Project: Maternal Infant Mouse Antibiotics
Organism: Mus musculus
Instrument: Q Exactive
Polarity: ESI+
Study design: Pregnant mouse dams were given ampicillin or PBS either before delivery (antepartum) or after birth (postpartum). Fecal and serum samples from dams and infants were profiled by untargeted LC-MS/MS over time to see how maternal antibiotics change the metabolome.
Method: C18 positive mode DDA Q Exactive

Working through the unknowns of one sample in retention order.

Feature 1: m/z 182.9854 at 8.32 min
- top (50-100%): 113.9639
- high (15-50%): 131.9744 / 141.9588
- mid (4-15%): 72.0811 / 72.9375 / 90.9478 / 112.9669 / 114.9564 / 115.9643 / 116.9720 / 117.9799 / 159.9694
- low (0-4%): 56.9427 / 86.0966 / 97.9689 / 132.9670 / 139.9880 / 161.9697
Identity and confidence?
Likely inorganic or metal-containing ion. Confidence 0.80.

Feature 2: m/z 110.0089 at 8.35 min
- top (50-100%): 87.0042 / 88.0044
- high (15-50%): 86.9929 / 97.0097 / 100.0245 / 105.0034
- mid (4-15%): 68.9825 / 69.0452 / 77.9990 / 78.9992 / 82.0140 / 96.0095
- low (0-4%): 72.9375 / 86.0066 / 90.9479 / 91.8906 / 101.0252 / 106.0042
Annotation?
Probably not a sample metabolite as such: magnesium adduct ion, MgC3H4NO2+. A better scan would help confirm this. Confidence 0.92.

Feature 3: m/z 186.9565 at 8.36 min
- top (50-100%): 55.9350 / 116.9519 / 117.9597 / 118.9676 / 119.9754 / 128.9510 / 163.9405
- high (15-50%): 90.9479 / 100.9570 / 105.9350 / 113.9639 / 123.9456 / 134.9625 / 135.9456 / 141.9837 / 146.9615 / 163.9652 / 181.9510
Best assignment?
Likely inorganic or metal-containing ion. Confidence 0.80.

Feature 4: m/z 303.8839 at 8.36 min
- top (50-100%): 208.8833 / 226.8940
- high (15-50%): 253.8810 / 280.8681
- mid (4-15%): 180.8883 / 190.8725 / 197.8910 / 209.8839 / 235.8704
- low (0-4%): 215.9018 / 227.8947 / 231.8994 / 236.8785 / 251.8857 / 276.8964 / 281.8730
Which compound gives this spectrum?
Likely inorganic or metal-containing ion. Confidence 0.80.

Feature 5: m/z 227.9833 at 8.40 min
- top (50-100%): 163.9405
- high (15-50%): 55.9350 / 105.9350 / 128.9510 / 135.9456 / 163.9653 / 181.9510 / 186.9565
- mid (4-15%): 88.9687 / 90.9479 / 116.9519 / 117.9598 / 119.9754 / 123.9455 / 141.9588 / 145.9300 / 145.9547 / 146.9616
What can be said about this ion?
Likely inorganic or metal-containing ion. Confidence 0.80.

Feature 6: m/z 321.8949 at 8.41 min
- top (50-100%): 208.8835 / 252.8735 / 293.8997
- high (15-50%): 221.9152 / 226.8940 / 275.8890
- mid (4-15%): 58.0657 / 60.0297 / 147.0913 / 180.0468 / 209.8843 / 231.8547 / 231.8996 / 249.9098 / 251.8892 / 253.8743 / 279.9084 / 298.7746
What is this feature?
Likely inorganic or metal-containing ion. Confidence 0.80.

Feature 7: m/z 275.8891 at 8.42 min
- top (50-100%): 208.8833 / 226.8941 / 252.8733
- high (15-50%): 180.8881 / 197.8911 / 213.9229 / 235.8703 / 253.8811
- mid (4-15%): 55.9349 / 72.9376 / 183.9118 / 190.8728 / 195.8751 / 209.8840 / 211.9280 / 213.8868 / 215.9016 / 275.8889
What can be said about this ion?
Likely inorganic or metal-containing ion. Confidence 0.80.

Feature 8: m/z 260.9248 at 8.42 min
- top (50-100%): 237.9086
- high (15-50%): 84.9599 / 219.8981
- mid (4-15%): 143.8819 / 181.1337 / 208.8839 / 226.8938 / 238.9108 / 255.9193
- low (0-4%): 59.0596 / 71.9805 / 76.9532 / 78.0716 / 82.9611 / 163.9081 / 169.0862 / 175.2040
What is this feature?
Likely inorganic or metal-containing ion. Confidence 0.80.

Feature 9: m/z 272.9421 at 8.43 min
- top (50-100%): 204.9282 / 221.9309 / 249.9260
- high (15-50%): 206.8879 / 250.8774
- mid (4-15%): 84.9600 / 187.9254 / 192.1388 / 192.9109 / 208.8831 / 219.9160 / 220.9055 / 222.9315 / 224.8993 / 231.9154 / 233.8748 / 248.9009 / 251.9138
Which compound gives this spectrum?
Likely inorganic or metal-containing ion. Confidence 0.80.

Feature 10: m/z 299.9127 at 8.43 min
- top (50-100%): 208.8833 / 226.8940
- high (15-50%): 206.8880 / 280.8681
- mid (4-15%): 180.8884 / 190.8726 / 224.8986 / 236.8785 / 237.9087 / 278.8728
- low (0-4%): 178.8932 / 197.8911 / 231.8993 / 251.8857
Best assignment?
Likely inorganic or metal-containing ion. Confidence 0.80.

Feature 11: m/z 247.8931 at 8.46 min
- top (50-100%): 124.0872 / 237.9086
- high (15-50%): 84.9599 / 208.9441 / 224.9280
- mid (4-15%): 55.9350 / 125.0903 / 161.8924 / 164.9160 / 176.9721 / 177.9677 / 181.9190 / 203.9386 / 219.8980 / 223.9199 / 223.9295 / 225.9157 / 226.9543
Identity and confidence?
Likely inorganic or metal-containing ion. Confidence 0.80.

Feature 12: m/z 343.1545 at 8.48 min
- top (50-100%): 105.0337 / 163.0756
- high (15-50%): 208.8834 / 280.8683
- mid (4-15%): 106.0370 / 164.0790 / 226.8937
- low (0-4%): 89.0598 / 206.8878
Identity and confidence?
Tentatively Di(propylene glycol) dibenzoate, CC(COCC(C)OC(=O)c1ccccc1)OC(=O)c1ccccc1 (C20H22O5, [M+H]+). Class: Benzene and substituted derivatives. Confidence 0.55.
Assigned peaks: m/z 105.0337 C7H5O+; m/z 163.0756 C10H11O2+
Structure candidates for C20H22O5 [M+H]+, most likely first: Di(propylene glycol) dibenzoate, CC(COCC(C)OC(=O)c1ccccc1)OC(=O)c1ccccc1: 0.55; 2-(2-benzoyloxypropoxy)propyl benzoate, CC(COC(=O)c1ccccc1)OCC(C)OC(=O)c1ccccc1: 0.15; 2-(1-benzoyloxypropan-2-yloxy)propyl benzoate, CC(COC(=O)c1ccccc1)OC(C)COC(=O)c1ccccc1: 0.05; 3-(3-benzoyloxypropoxy)propyl benzoate, O=C(OCCCOCCCOC(=O)c1ccccc1)c1ccccc1: 0.04; 1-(1-benzoyloxypropoxy)propyl benzoate, CCC(OC(=O)c1ccccc1)OC(CC)OC(=O)c1ccccc1: 0.04; not listed: 0.17

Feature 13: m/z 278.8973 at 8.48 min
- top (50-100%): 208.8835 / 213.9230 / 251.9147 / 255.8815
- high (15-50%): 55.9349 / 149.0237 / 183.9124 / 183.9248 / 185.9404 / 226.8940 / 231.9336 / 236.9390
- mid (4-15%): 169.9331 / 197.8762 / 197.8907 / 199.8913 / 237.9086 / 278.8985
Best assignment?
Likely inorganic or metal-containing ion. Confidence 0.80.

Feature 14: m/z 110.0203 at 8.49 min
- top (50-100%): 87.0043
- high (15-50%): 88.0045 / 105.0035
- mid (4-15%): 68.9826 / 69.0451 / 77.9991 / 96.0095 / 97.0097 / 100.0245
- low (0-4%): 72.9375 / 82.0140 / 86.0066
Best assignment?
Probably not a sample metabolite as such: magnesium adduct ion, MgC2H4N3O+. Confidence 0.91.

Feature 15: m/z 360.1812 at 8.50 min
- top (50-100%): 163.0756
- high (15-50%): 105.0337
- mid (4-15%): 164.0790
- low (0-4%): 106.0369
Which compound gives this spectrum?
Tentatively Di(propylene glycol) dibenzoate, CC(COCC(C)OC(=O)c1ccccc1)OC(=O)c1ccccc1 (C20H22O5, [M+NH4]+). Confidence 0.63.
Assigned peaks: m/z 105.0337 C7H5O+; m/z 163.0756 C10H11O2+
Structure candidates for C20H22O5 [M+NH4]+, most likely first: Di(propylene glycol) dibenzoate, CC(COCC(C)OC(=O)c1ccccc1)OC(=O)c1ccccc1: 0.63; 2-(2-benzoyloxypropoxy)propyl benzoate, CC(COC(=O)c1ccccc1)OCC(C)OC(=O)c1ccccc1: 0.14; 2-(1-benzoyloxypropan-2-yloxy)propyl benzoate, CC(COC(=O)c1ccccc1)OC(C)COC(=O)c1ccccc1: 0.06; 3-(3-benzoyloxypropoxy)propyl benzoate, O=C(OCCCOCCCOC(=O)c1ccccc1)c1ccccc1: 0.04; not listed: 0.13

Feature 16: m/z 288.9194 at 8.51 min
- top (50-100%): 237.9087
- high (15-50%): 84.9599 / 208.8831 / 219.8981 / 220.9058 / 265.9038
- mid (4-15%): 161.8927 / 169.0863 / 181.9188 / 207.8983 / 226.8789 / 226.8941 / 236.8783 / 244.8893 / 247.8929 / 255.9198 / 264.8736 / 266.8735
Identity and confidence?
Likely inorganic or metal-containing ion. Confidence 0.80.

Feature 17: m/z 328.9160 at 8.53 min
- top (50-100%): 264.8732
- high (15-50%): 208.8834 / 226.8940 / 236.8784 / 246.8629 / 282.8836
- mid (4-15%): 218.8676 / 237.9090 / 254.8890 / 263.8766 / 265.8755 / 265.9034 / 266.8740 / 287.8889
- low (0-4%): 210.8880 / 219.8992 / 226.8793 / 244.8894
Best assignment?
Likely inorganic or metal-containing ion. Confidence 0.80.

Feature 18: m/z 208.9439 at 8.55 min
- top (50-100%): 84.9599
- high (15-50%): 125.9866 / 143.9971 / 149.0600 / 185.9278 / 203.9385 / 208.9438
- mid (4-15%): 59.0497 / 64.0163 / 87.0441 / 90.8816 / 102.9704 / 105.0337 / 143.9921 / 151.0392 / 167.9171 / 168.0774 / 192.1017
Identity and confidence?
Likely inorganic or metal-containing ion. A better scan would help confirm this. Confidence 0.78.

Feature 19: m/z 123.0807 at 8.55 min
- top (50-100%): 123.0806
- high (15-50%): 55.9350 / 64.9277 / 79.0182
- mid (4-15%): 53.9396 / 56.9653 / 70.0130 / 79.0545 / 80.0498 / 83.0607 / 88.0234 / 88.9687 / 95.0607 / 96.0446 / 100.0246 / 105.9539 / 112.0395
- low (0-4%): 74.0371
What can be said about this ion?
C8H11O+; most likely C8H10O as [M+H]+. No structure assigned.

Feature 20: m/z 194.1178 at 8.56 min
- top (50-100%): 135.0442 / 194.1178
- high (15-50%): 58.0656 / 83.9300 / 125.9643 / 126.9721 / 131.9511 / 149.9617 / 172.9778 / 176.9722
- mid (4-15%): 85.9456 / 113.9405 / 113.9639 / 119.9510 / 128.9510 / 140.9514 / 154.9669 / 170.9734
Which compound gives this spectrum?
Composition C11H16NO2+; not identified further. A better scan would help confirm this. Some main peaks are unassigned, so the spectrum may be mixed.

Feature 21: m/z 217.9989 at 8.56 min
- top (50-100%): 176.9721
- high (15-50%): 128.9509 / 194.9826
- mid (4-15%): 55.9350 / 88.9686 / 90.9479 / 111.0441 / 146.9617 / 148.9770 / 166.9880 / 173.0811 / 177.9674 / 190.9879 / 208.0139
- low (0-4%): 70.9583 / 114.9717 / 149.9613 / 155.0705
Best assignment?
Likely inorganic or metal-containing ion. Confidence 0.80.

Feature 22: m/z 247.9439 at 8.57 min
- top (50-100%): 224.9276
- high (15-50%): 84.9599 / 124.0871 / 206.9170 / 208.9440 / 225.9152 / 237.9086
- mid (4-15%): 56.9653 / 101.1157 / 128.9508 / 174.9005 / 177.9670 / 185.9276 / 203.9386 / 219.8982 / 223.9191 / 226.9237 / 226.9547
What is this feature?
Likely inorganic or metal-containing ion. Confidence 0.80.

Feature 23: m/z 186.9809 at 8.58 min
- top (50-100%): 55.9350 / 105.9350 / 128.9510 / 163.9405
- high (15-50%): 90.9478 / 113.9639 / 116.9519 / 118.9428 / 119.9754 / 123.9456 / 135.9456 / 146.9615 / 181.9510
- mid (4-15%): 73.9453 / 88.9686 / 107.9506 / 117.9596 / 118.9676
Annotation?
Likely inorganic or metal-containing ion. Confidence 0.80.

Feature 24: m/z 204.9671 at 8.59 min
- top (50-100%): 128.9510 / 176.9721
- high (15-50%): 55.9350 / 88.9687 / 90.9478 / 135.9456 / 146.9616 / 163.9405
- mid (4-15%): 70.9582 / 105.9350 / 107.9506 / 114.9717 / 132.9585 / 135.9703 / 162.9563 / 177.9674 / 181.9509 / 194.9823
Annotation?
Likely inorganic or metal-containing ion. Confidence 0.80.

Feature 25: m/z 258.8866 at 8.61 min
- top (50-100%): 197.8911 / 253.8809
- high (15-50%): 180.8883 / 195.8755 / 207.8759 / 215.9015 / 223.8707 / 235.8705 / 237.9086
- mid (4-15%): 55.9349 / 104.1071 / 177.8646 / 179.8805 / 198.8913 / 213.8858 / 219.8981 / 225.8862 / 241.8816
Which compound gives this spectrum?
Likely inorganic or metal-containing ion. Confidence 0.80.
